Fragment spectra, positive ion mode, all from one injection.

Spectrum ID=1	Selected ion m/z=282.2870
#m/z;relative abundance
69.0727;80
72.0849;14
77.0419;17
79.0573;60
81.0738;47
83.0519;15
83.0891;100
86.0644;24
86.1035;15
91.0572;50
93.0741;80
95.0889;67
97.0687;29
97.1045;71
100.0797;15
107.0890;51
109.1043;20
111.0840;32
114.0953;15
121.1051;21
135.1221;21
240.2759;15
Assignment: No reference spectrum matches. No formula scored well. Precursor loses C2H2O to 240.2759. Retention time: 9.4 min.

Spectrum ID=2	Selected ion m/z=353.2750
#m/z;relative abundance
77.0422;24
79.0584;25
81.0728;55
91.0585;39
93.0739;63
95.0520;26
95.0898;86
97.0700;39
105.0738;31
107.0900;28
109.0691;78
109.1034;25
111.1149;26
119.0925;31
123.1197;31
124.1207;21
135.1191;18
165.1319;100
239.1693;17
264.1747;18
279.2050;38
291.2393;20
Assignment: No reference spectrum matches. No formula scored well. Retention time: 9.4 min.

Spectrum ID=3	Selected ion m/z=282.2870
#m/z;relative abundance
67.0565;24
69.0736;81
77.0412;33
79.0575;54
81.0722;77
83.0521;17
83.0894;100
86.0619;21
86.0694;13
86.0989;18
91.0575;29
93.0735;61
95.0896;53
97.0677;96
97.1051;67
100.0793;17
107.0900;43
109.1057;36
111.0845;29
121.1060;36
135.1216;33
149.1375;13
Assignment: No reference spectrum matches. No formula scored well. Retention time: 9.4 min.

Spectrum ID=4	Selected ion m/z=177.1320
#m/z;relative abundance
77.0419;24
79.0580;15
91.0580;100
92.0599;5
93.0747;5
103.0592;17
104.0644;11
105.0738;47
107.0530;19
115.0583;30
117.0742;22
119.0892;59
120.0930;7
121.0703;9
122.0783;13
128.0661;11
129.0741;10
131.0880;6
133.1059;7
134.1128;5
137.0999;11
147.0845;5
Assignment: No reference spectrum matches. Candidate ion formulas, none certain: C9H21OS+ 0.51. Top candidate: [M+H]+ of C9H20OS. If C9H21OS+: fragment formulas: 147.0845 C7H15OS+, 133.1059 C7H17S+, 129.0741 C7H13S+, 119.0892 C6H15S+, 117.0742 C6H13S+, 115.0583 C6H11S+, 107.0530 C4H11OS+, 105.0738 C5H13S+, 103.0592 C5H11S+, 91.0580 C4H11S+, 77.0419 C3H9S+. Retention time: 9.5 min.

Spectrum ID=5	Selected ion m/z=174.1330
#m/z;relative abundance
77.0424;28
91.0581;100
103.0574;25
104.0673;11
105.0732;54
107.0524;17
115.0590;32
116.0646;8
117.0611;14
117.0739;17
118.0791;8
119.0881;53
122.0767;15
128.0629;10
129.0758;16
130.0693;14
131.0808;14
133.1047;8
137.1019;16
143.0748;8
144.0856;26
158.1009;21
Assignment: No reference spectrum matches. No formula scored well. Precursor loses C2H7N to 129.0758, C3H9N to 115.0590. Retention time: 9.5 min.

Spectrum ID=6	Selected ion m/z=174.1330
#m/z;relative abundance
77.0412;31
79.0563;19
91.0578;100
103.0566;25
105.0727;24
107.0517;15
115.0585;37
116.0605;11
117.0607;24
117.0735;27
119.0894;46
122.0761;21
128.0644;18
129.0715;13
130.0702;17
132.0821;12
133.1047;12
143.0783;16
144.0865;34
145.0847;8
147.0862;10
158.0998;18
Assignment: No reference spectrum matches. Candidate ion formulas, none certain: C9H20NS+ 0.10. Precursor loses C3H9N to 115.0585. Retention time: 9.5 min.

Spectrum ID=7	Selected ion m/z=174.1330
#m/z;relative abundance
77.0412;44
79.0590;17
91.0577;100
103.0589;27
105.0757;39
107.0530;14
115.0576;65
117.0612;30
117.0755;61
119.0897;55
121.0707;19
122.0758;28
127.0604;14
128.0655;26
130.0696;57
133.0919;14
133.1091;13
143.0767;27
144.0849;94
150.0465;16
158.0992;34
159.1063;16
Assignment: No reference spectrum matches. No formula scored well. Retention time: 9.6 min.

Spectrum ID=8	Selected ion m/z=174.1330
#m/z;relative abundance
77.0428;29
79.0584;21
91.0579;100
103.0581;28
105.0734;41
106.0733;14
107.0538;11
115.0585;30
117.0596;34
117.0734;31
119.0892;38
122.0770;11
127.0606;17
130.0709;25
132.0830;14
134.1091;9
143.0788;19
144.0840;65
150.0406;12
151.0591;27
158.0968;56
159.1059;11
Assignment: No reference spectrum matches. No formula scored well. Precursor loses C3H9N to 115.0585. Retention time: 9.6 min.

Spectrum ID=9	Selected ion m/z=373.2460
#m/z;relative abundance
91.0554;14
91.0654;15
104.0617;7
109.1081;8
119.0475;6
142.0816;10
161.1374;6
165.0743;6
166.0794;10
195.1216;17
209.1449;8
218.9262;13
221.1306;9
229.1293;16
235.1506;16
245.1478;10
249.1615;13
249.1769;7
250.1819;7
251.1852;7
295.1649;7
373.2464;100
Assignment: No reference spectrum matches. No formula scored well. Low-mass fragments fit 91.0554 C7H7+. Commonly read as 91.0554 (benzyl or tropylium), though other structures fit. Retention time: 9.6 min.

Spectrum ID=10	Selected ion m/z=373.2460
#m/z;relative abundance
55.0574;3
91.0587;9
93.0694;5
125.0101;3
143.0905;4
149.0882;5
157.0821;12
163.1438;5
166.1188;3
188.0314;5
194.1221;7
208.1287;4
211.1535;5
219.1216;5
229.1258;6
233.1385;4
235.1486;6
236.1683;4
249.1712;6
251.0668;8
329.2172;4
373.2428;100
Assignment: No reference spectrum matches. No formula scored well. Retention time: 9.6 min.

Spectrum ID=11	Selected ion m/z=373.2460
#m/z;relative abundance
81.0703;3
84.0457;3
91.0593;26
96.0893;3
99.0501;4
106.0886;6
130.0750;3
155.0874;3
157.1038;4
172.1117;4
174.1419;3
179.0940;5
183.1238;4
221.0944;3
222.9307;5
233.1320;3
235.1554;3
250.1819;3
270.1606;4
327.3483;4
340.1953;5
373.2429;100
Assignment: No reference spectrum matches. No formula scored well. Low-mass fragments fit 155.0874 C12H11+, 84.0457 C4H6NO+, 81.0703 C6H9+. Retention time: 9.6 min.

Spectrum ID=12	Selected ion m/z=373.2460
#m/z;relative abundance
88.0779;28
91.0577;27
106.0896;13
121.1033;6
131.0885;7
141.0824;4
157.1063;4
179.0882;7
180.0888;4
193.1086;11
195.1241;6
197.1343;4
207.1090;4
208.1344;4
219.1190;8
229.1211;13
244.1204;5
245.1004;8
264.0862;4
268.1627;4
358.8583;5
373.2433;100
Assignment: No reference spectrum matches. No formula scored well. Retention time: 9.6 min.

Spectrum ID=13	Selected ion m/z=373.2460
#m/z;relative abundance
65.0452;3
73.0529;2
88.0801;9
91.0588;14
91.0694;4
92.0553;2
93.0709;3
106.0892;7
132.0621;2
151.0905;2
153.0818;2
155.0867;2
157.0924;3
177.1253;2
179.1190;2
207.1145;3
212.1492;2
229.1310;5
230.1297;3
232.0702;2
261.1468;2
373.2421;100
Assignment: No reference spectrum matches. No formula scored well. Low-mass fragments fit 155.0867 C12H11+, 93.0709 C7H9+. Retention time: 9.6 min.

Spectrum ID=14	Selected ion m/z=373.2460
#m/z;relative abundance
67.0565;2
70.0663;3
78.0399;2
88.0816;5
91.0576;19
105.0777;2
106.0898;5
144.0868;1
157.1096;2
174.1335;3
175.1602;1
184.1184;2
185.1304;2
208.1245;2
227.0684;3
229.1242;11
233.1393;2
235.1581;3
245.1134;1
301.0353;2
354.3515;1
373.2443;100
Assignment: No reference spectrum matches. No formula scored well. Low-mass fragments fit 157.1096 C6H13N4O+, 70.0663 C4H8N+. Commonly read as 70.0663 (proline immonium), though other structures fit. Retention time: 9.7 min.

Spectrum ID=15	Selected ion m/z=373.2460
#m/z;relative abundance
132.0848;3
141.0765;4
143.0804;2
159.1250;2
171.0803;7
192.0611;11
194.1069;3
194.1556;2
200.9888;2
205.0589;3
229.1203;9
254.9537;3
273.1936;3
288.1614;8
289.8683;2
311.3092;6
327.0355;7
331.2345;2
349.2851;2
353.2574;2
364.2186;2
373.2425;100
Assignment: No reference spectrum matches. No formula scored well. Precursor loses C2H2O to 331.2345. Low-mass fragments fit 159.1250 C6H15N4O+. Retention time: 9.7 min.

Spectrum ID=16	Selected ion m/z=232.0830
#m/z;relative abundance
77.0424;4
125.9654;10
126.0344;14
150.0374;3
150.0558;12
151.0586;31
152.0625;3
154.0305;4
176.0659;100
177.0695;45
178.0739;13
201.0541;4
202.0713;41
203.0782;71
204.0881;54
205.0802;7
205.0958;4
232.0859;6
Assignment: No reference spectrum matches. No formula scored well. Precursor loses CO to 204.0881, CH2O to 202.0713. Retention time: 9.8 min.

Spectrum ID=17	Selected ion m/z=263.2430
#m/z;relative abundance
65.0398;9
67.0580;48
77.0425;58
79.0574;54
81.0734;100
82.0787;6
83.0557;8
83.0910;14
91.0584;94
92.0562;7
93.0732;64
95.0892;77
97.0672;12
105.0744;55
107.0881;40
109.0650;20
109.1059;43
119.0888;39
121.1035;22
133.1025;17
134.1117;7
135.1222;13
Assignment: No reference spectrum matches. No formula scored well. Retention time: 9.8 min.

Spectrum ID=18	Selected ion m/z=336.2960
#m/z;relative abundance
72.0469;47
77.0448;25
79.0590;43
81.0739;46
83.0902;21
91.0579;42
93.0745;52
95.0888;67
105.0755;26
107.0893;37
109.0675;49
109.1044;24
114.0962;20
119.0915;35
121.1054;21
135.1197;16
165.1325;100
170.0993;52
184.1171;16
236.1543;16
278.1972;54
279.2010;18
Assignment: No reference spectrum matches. No formula scored well. Retention time: 9.8 min.

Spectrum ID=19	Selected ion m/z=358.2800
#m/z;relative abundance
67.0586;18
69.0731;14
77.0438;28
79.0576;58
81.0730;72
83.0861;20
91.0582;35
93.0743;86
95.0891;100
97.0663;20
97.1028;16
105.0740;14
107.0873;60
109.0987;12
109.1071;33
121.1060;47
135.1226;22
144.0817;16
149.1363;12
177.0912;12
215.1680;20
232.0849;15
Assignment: Ion formula probably C20H40NO2S+. Much of the strong signal is not assigned to this ion. Retention time: 9.8 min.

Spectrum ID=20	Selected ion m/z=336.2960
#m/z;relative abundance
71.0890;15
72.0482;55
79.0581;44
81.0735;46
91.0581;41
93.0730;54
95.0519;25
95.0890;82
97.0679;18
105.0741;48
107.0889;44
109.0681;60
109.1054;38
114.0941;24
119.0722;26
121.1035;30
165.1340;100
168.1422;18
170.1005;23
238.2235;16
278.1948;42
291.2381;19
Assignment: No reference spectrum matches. No formula scored well. Precursor loses C2H7N to 291.2381. Retention time: 9.8 min.

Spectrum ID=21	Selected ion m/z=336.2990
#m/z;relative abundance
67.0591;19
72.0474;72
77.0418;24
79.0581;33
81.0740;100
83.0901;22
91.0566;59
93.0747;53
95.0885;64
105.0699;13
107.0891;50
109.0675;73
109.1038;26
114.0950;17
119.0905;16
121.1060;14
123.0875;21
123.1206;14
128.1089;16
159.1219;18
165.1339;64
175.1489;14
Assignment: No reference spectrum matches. No formula scored well. Low-mass fragments fit 105.0699 C8H9+. Retention time: 9.9 min.

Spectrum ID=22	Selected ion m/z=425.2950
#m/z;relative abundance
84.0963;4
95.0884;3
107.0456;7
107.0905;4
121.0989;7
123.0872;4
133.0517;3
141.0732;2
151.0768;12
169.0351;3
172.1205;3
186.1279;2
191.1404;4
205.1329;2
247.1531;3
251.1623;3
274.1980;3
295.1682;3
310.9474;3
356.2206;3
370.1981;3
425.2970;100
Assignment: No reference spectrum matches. No formula scored well. Low-mass fragments fit 172.1205 C6H14N5O+, 151.0768 C9H11O2+, 133.0517 C6H5N4+. Retention time: 9.9 min.

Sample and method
Organism or sample type: Gaeumannomyces graminis
Acquired on: Xevo G2 Q-Tof
Preparation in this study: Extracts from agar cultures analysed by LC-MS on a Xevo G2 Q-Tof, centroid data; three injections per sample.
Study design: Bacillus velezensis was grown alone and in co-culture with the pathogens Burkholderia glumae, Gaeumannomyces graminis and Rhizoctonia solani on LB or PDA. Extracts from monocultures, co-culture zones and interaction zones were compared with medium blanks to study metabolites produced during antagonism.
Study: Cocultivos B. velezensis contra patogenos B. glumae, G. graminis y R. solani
